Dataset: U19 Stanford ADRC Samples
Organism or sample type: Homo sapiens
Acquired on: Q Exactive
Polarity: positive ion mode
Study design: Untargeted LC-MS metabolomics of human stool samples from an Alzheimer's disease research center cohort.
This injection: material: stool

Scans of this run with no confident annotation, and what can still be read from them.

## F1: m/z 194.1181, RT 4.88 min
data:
  194.118: 100  # C11H16NO2+ precursor
  135.044: 42  # C8H7O2+ (loss of C3H9N)
  89.060: 25
  135.117: 20  # C10H15+ (loss of CHNO2)
  58.066: 15  # C3H8N+ (loss of C8H8O2)
  130.017: 8
  133.086: 5
  73.029: 4  # C3H5O2+ (loss of C8H11N)
  136.048: 4
  113.964: 3
Call: Ion formula probably C11H16NO2+.
Structure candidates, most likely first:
(3-carboxyphenyl)methyl-trimethylazanium, C[N+](C)(C)Cc1cccc(C(=O)O)c1 as [M]+: 0.30
(4-carboxyphenyl)methyl-trimethylazanium, C[N+](C)(C)Cc1ccc(C(=O)O)cc1 as [M]+: 0.17
1,3-Benzodioxolylbutanamine, CCC(N)Cc1ccc2c(c1)OCO2 as [M+H]+: 0.07
none of these: 0.46

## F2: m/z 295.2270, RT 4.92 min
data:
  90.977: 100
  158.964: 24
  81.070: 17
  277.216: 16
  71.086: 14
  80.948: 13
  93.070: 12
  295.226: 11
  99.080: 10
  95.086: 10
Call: Ion C18H31O3+, likely [M+H]+ of C18H30O3; structure open. Some main peaks are unassigned, so the spectrum may be mixed.

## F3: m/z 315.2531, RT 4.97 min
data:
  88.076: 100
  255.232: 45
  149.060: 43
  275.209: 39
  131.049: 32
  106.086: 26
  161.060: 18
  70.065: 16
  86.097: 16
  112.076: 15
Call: Mass differences fit C2H4O2 to 255.232. Low-mass fragments fit 112.076 C6H10NO+, 106.086 C4H12NO2+, 88.076 C4H10NO+, 86.097 C5H12N+, 70.065 C4H8N+. Commonly read as 86.097 (leucine or isoleucine immonium), 70.065 (proline immonium), though other structures fit.

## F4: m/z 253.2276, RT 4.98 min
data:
  253.228: 100  # C15H29N2O+ precursor
  109.102: 17  # C8H13+ (loss of C7H16N2O)
  73.040: 17  # C2H5N2O+ (loss of C13H24)
  87.044: 14
  69.070: 10  # C5H9+ (loss of C10H20N2O)
  83.086: 10  # C6H11+ (loss of C9H18N2O)
  193.195: 8  # C14H25+ (loss of CH4N2O)
  95.086: 8  # C7H11+ (loss of C8H18N2O)
  212.238: 7
  57.070: 6  # C4H9+ (loss of C11H20N2O)
Call: Composition C15H29N2O+; not identified further. A better scan would help confirm this.

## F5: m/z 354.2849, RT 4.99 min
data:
  103.076: 100  # C5H11O2+
  59.050: 21  # C3H7O+
  87.044: 9  # C4H7O2+
  95.086: 8  # C7H11+
  81.070: 7  # C6H9+
  109.101: 7  # C8H13+
  57.070: 5  # C4H9+
  90.977: 5
  89.060: 5  # C4H9O2+
  145.836: 5
Call: Ion C17H40NO6+, likely [M+NH4]+ of C17H36O6; structure open.
Structure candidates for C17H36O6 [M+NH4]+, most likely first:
CCCCOCCOCCOCOCCOCCOCCCC: 0.42
none of these: 0.58

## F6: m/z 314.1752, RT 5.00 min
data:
  228.074: 100
  149.060: 88  # C9H9O2+ (loss of C10H15NO)
  112.076: 50  # C6H10NO+
  170.068: 49
  131.049: 37  # C9H7O+ (loss of C10H17NO2)
  227.070: 32  # C14H11O3+ (loss of C5H13N)
  113.079: 30
  169.065: 24  # C12H9O+ (loss of C7H15NO2)
  86.097: 22  # C5H12N+
  229.076: 19
Call: Composition C19H24NO3+; not identified further.

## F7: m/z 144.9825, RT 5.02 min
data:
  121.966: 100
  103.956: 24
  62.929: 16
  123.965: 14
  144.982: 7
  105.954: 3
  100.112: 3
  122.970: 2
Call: Reads as inorganic or metal-containing ion.

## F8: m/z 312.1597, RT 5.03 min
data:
  227.070: 100  # C14H11O3+ (loss of C5H11N)
  112.076: 54  # C6H10NO+
  169.065: 47  # C12H9O+ (loss of C7H13NO2)
  312.160: 22  # C19H22NO3+ precursor
  199.076: 19  # C13H11O2+ (loss of C6H11NO)
  228.074: 17
  197.060: 17  # C13H9O2+ (loss of C6H13NO)
  141.070: 15  # C11H9+ (loss of C8H13NO3)
  69.070: 12  # C5H9+
  86.097: 10  # C5H12N+
Call: [M+H]+ of C19H21NO3, probably Piperettine, O=C(C=CC=CC=Cc1ccc2c(c1)OCO2)N1CCCCC1.
Structure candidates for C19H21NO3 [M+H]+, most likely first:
Piperettine, O=C(C=CC=CC=Cc1ccc2c(c1)OCO2)N1CCCCC1: 0.72
none of these: 0.28

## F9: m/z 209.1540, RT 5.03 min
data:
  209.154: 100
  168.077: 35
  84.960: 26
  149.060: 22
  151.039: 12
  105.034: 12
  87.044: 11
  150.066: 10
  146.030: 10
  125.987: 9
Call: Ion formula probably C13H21O2+. The call may need more than this one scan.

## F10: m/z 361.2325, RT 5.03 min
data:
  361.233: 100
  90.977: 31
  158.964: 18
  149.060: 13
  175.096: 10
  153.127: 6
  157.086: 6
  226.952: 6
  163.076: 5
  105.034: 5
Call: Low-mass fragments fit 157.086 C8H13O3+, 153.127 C10H17O+.

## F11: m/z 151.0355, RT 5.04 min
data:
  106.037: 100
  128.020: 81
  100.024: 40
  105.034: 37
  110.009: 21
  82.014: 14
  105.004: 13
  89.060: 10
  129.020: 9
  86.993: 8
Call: Probably not a sample metabolite as such: magnesium adduct ion, MgC5H7N2O2+.

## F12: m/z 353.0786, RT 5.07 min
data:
  261.222: 100
  81.070: 70  # C6H9+
  95.086: 64  # C7H11+
  67.055: 46  # C5H7+
  243.211: 45
  121.102: 45  # C9H13+
  109.101: 41  # C8H13+
  93.070: 35  # C7H9+
  353.079: 35  # C18H18KO5+ precursor
  107.086: 32  # C8H11+
Call: Ion formula probably C18H18KO5+. Another ion of the same compound would help confirm this.

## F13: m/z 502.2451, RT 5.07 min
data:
  159.044: 100  # C10H7O2+
  275.128: 52  # C16H19O4+
  257.117: 21  # C16H17O3+
  147.044: 16  # C9H7O2+
  149.060: 14  # C9H9O2+
  160.048: 11
  276.131: 10
  99.081: 9  # C6H11O+
  239.107: 7  # C16H15O2+
  211.112: 5  # C15H15O+
Call: Ion formula probably C27H36NO8+. A better scan would help confirm this.

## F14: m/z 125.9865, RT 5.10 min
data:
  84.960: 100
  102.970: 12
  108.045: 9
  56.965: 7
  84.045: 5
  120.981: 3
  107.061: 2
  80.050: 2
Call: Probably not a sample metabolite as such: calcium adduct ion, CaC3H4NO2+.

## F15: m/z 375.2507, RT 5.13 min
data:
  375.251: 100  # C21H36NaO4+ precursor
  149.060: 64  # C9H9O2+
  90.977: 23
  315.230: 15  # C19H32NaO2+ (loss of C2H4O2)
  62.060: 6
  91.893: 5
  159.144: 5
  109.101: 5  # C8H13+
  90.979: 5  # C3NaO2+
  146.903: 4
Call: Ion C21H36NaO4+, likely [M+Na]+ of C21H36O4; structure open.

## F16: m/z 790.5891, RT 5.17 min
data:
  59.050: 100  # C3H7O+
  117.091: 39  # C6H13O2+
  175.133: 12  # C9H19O3+
  57.034: 8  # C3H5O+
  115.076: 6  # C6H11O2+
  91.892: 4
  620.394: 3
  667.965: 3
  782.497: 3
  531.903: 3
Call: [M+NH4]+ of C39H80O14, probably CC(O)COC(C)COC(C)COC(C)COC(C)COC(C)COC(C)COC(C)COC(C)COC(C)COC(C)COC(C)COC(C)CO.
Structure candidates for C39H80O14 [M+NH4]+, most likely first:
CC(O)COC(C)COC(C)COC(C)COC(C)COC(C)COC(C)COC(C)COC(C)COC(C)COC(C)COC(C)COC(C)CO: 0.76
none of these: 0.24

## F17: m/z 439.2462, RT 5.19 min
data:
  180.990: 100  # C4H6O6P+
  152.995: 17  # C3H6O5P+
  235.037: 16  # C8H12O6P+
  90.977: 14
  162.979: 12  # C4H4O5P+
  237.053: 8  # C8H14O6P+
  158.964: 6
  55.055: 6  # C4H7+
  311.126: 4  # C12H24O7P+ (loss of C8H16O)
  181.993: 4
Call: Ion C20H40O8P+, likely [M+H]+ of C20H39O8P; structure open.
Structure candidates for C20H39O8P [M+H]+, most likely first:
CCCCOC(=O)C(CC(=O)OCCCCO)P(=O)(OCCCC)OCCCC (in silico): 0.13
CCCCOC(=O)CC(C(=O)OCCCC)P(=O)(OCCCC)OCCC(C)O (in silico): 0.03
none of these: 0.84

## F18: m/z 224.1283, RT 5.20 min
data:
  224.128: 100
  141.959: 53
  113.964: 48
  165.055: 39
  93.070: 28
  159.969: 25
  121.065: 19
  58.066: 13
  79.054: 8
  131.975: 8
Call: Ion formula probably C12H18NO3+.

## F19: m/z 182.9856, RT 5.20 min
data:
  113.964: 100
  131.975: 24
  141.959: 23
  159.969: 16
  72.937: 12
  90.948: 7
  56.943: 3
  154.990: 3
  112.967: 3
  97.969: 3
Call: Reads as inorganic or metal-containing ion.

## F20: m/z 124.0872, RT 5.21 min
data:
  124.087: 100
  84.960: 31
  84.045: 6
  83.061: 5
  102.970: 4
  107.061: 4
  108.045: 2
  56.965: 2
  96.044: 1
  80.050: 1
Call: Ion formula probably C6H10N3+. The call may need more than this one scan.

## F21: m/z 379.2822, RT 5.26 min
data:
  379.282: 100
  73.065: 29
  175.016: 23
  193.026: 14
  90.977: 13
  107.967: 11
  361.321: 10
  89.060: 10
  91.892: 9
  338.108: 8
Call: Low-mass fragments fit 89.060 C4H9O2+, 73.065 C4H9O+. Commonly read as 89.060 (polyethylene glycol unit), though other structures fit.

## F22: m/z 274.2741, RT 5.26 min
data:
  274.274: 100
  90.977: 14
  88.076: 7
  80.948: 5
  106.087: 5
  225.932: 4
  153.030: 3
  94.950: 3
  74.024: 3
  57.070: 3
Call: Composition C16H36NO2+; not identified further.

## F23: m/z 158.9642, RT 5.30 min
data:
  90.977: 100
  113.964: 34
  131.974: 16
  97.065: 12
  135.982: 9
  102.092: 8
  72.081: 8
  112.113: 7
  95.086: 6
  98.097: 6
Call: Reads as inorganic or metal-containing ion.

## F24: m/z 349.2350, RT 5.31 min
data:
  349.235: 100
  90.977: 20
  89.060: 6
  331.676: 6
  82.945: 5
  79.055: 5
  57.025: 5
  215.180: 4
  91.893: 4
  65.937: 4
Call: Ion formula probably C19H34NaO4+. Possibly formed in the source.

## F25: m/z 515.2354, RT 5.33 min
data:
  380.202: 100
  394.182: 83
  251.123: 77  # C18H16F+
  279.118: 55
  277.102: 47  # C22H13+
  338.155: 41
  100.076: 36  # C5H10NO+
  362.119: 29  # C22H17FNO3+ (loss of C9H15NO)
  378.186: 29
  320.145: 28
Call: Ion formula probably C31H32FN2O4+.

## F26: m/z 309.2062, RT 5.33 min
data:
  193.123: 100  # C12H17O2+ (loss of C6H12O2)
  112.076: 22
  194.126: 12
  71.086: 11  # C5H11+
  90.977: 7
  83.086: 7  # C6H11+
  268.300: 6
  97.101: 6  # C7H13+
  99.081: 6  # C6H11O+
  69.070: 6  # C5H9+
Call: Ion C18H29O4+, likely [M+H]+ of C18H28O4; structure open.

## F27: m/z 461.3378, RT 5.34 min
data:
  461.338: 100  # C27H45N2O4+ precursor
  141.066: 94  # C6H9N2O2+
  119.086: 24  # C9H11+
  95.086: 15  # C7H11+
  81.070: 12  # C6H9+
  67.055: 11  # C5H7+
  165.091: 10  # C10H13O2+
  90.977: 10
  69.070: 9  # C5H9+
  107.086: 9  # C8H11+
Call: Ion formula probably C27H45N2O4+.

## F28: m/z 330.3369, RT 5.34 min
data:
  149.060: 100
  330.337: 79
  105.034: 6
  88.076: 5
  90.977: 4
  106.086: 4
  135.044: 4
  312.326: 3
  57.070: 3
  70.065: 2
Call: Ion C20H44NO2+, likely [M+NH4]+ of C20H40O2; structure open.

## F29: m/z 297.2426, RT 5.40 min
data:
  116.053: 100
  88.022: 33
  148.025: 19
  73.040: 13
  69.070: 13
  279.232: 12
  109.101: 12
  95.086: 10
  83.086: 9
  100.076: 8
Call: Composition C18H33O3+; not identified further. Some main peaks are unassigned, so the spectrum may be mixed.

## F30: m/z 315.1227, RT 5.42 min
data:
  149.060: 100  # C9H9O2+ (loss of C9H10O3)
  105.034: 12  # C7H5O+ benzoyl
  106.086: 10
  150.063: 10
  88.076: 5
Call: [M+H]+ of C18H18O5, probably Diethylene glycol dibenzoate, O=C(OCCOCCOC(=O)c1ccccc1)c1ccccc1.
Structure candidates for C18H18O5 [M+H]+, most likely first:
Diethylene glycol dibenzoate, O=C(OCCOCCOC(=O)c1ccccc1)c1ccccc1: 0.83
none of these: 0.17

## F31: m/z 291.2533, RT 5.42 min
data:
  89.060: 100
  57.070: 33  # C4H9+
  71.086: 29  # C5H11+
  151.096: 29  # C6H15O4+ (loss of C10H20)
  85.101: 28  # C6H13+
  133.086: 11
  90.977: 8
  93.070: 6  # C7H9+ (loss of C9H26O4)
  90.063: 6
  128.160: 5
Call: Likely 2-[2-(2-decoxyethoxy)ethoxy]ethanol, CCCCCCCCCCOCCOCCOCCO or a close isomer (C16H34O4, [M+H]+). Class: Organooxygen compounds.
Structure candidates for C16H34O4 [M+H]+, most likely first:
2-[2-(2-decoxyethoxy)ethoxy]ethanol, CCCCCCCCCCOCCOCCOCCO: 0.73
none of these: 0.27

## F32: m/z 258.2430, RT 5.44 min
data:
  258.243: 100  # C15H32NO2+ precursor
  230.248: 93  # C14H32NO+ (loss of CO)
  240.232: 34  # C15H30NO+ (loss of H2O)
  72.045: 16  # C3H6NO+ (loss of C12H26O)
  231.252: 16
  91.893: 13
  57.070: 12  # C4H9+
  91.890: 10
  232.966: 9
  62.061: 9  # C2H8NO+ (loss of C13H24O)
Call: Ion C15H32NO2+, likely [M+H]+ of C15H31NO2; structure open. A better scan would help confirm this.

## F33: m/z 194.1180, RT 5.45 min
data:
  194.118: 100  # C11H16NO2+ precursor
  135.044: 43  # C8H7O2+ (loss of C3H9N)
  89.060: 27
  135.117: 25  # C10H15+ (loss of CHNO2)
  58.066: 16  # C3H8N+ (loss of C8H8O2)
  133.086: 5
  73.029: 5  # C3H5O2+ (loss of C8H11N)
  130.017: 5
  93.070: 4  # C7H9+ (loss of C4H7NO2)
  107.086: 3  # C8H11+ (loss of C3H5NO2)
Call: Ion formula probably C11H16NO2+.
Structure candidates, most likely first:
(3-carboxyphenyl)methyl-trimethylazanium, C[N+](C)(C)Cc1cccc(C(=O)O)c1 as [M]+: 0.30
(4-carboxyphenyl)methyl-trimethylazanium, C[N+](C)(C)Cc1ccc(C(=O)O)cc1 as [M]+: 0.17
1,3-Benzodioxolylbutanamine, CCC(N)Cc1ccc2c(c1)OCO2 as [M+H]+: 0.07
none of these: 0.46

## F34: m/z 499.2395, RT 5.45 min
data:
  380.202: 100
  90.977: 28
  338.155: 26
  381.206: 26
  320.145: 19
  226.952: 16
  158.964: 12
  406.181: 12
  91.892: 12
  238.103: 8  # C16H13FN+
Call: [M+H]+ of C31H31FN2O3, probably CC(C)c1c(C(=O)Nc2ccccc2)c(-c2ccccc2)c(-c2ccc(F)cc2)n1CCCCC(=O)O.
Structure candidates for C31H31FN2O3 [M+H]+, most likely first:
CC(C)c1c(C(=O)Nc2ccccc2)c(-c2ccccc2)c(-c2ccc(F)cc2)n1CCCCC(=O)O: 0.74
none of these: 0.26
